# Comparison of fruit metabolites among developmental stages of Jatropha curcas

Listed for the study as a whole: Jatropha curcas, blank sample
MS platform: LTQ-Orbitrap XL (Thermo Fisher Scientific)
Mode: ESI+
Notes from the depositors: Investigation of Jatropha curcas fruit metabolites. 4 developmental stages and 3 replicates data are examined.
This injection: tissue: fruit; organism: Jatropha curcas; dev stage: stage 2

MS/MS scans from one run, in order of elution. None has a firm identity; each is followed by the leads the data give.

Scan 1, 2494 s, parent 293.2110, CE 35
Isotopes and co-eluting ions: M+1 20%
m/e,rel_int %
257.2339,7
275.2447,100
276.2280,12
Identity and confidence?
Tentative composition C18H29O3+. A better scan would help confirm this. Some main peaks are unassigned, so the spectrum may be mixed.

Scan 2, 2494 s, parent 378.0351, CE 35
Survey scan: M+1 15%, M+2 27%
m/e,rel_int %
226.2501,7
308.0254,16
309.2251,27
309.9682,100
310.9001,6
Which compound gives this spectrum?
Likely inorganic or metal-containing ion. (p = 0.80)

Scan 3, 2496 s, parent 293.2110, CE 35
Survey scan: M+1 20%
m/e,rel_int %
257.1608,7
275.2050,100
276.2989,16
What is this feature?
The ion is C18H29O3+. A better scan would help confirm this. Some main peaks are unassigned, so the spectrum may be mixed.

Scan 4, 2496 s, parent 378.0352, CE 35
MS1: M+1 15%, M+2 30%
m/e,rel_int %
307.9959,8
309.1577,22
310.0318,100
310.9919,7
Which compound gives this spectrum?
Likely inorganic or metal-containing ion. A better scan would help confirm this. (p = 0.78)

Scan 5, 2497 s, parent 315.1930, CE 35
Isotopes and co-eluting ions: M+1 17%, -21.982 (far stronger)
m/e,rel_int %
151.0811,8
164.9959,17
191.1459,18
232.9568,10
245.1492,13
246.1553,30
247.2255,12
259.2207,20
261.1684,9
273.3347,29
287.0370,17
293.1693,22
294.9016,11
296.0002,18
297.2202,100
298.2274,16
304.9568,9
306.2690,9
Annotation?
Tentative composition C18H28NaO3+. This ion alone may not settle the call. Some main peaks are unassigned, so the spectrum may be mixed.

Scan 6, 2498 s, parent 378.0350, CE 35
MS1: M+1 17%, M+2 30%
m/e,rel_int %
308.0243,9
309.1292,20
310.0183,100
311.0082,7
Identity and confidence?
Likely inorganic or metal-containing ion. A better scan would help confirm this. (p = 0.78)

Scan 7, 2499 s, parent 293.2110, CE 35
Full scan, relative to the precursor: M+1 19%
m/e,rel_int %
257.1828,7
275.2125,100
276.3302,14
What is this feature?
The ion is C18H29O3+. A better scan would help confirm this. Some main peaks are unassigned, so the spectrum may be mixed.

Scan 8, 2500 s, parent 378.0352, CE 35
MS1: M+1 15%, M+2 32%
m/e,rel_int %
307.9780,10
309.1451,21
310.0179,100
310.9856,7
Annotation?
Likely inorganic or metal-containing ion. A better scan would help confirm this. (p = 0.78)

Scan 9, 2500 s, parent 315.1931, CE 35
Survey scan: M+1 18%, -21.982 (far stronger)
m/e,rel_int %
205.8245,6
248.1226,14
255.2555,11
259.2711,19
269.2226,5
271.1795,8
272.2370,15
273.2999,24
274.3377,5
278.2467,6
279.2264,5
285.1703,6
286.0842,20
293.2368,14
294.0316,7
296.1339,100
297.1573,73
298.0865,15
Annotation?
The ion is C18H28NaO3+. This ion alone may not settle the call. Some main peaks are unassigned, so the spectrum may be mixed.

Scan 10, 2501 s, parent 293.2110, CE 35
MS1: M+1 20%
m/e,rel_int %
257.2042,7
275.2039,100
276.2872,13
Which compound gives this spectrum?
The ion is C18H29O3+. A better scan would help confirm this.

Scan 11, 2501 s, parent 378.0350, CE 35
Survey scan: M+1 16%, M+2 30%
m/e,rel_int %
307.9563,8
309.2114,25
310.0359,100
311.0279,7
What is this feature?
Likely inorganic or metal-containing ion. A better scan would help confirm this. (p = 0.78)

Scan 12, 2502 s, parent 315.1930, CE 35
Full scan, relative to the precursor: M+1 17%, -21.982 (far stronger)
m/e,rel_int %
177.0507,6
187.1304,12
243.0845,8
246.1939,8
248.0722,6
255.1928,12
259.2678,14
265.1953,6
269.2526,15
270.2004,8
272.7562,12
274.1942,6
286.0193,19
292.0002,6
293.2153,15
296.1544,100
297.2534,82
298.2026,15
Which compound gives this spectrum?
The ion is C18H28NaO3+. This ion alone may not settle the call. Some main peaks are unassigned, so the spectrum may be mixed.

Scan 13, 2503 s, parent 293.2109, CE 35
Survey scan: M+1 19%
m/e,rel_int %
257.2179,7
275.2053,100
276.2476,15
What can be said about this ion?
The ion is C18H29O3+. A better scan would help confirm this. Some main peaks are unassigned, so the spectrum may be mixed.

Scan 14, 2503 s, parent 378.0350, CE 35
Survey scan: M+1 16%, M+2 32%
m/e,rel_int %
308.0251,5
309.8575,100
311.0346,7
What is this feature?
Likely inorganic or metal-containing ion. A better scan would help confirm this. (p = 0.78)

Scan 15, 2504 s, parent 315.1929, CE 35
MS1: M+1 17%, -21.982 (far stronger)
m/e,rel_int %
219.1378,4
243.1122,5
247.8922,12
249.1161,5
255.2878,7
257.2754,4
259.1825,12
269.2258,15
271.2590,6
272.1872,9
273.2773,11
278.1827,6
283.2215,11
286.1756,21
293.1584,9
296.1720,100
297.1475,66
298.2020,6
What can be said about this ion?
The ion is C18H28NaO3+. This ion alone may not settle the call. Some main peaks are unassigned, so the spectrum may be mixed.

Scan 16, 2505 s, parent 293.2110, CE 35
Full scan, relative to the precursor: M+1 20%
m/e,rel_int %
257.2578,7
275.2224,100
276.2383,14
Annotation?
The ion is C18H29O3+. A better scan would help confirm this. Some main peaks are unassigned, so the spectrum may be mixed.

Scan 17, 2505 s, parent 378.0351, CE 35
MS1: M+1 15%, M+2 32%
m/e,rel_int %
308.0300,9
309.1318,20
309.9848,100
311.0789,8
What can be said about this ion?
Likely inorganic or metal-containing ion. A better scan would help confirm this. (p = 0.78)

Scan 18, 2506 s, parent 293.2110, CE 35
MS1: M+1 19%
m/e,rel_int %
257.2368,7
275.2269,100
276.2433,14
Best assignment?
The ion is C18H29O3+. A better scan would help confirm this. Some main peaks are unassigned, so the spectrum may be mixed.

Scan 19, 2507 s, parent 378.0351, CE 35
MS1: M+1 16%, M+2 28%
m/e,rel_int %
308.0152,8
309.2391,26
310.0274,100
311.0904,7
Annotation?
Likely inorganic or metal-containing ion. A better scan would help confirm this. (p = 0.78)

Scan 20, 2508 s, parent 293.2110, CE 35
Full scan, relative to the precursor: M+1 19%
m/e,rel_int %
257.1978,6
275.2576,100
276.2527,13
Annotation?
The ion is C18H29O3+. A better scan would help confirm this. Some main peaks are unassigned, so the spectrum may be mixed.

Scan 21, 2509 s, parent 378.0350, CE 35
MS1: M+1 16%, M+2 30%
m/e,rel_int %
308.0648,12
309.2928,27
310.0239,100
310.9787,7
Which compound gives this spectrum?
Likely inorganic or metal-containing ion. A better scan would help confirm this. (p = 0.78)

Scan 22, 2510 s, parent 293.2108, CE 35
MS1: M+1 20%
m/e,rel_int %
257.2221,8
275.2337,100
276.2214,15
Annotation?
The ion is C18H29O3+. A better scan would help confirm this. Some main peaks are unassigned, so the spectrum may be mixed.

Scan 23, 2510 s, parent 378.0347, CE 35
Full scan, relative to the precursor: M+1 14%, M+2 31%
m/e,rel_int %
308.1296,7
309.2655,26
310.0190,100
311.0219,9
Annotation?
Likely inorganic or metal-containing ion. A better scan would help confirm this. (p = 0.78)

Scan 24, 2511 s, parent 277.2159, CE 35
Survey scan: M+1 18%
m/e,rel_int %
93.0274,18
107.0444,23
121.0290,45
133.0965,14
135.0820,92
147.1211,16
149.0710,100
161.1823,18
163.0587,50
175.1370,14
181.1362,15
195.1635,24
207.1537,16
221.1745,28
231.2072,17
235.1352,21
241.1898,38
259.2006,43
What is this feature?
Tentative composition C18H29O2+. This spectrum alone may not be enough to confirm it. Some main peaks are unassigned, so the spectrum may be mixed.

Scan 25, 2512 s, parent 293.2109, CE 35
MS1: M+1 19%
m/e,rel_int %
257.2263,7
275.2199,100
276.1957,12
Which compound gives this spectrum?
The ion is C18H29O3+. A better scan would help confirm this. Some main peaks are unassigned, so the spectrum may be mixed.
